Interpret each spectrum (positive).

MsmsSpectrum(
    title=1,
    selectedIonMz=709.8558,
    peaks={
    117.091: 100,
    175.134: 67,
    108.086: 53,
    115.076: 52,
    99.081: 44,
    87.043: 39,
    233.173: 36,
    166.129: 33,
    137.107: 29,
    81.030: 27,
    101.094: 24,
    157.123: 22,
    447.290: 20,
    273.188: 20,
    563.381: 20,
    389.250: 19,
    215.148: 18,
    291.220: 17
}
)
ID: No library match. No formula scored well. By mass alone: 157.123 C9H17O2+, 137.107 C8H13N2+, 117.091 C6H13O2+, 115.076 C6H11O2+, 99.081 C6H11O+. Eluted at 9.7 min.

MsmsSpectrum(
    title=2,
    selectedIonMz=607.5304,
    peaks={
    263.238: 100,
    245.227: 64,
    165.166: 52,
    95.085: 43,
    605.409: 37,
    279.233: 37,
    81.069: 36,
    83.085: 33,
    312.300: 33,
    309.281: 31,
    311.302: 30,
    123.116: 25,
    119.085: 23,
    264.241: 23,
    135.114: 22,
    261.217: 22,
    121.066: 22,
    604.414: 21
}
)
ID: Tentative composition C38H71O5+. Eluted at 9.8 min.

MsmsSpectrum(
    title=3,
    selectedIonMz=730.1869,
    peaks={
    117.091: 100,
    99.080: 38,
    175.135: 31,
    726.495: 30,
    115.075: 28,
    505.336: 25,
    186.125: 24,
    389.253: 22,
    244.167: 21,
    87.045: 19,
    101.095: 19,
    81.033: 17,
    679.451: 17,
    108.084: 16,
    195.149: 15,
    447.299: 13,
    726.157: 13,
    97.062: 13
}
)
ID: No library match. No formula scored well. By mass alone: 117.091 C6H13O2+. Eluted at 9.9 min.

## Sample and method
Organism or sample type: Homo sapiens
Mass spectrometer: maXis
Study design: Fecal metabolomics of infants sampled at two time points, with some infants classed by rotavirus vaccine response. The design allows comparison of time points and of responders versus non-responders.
This injection: material: stool; clinical group: rotavirus vaccine non-responder; extract: ethanol extraction; recent antibiotic use: <1 week
Project: CMI - UVA Fecal Metabolomics 10.11.2018
Keywords: CMI, GNPS, Fecal, Metabolomics
Accession: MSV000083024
